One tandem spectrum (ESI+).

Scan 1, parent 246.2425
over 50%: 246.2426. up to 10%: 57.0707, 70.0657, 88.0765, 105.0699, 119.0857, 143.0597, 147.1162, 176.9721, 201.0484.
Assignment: Ion formula probably C14H32NO2+. RT 6.1 min.

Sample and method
Run type: pooled QC
Dataset: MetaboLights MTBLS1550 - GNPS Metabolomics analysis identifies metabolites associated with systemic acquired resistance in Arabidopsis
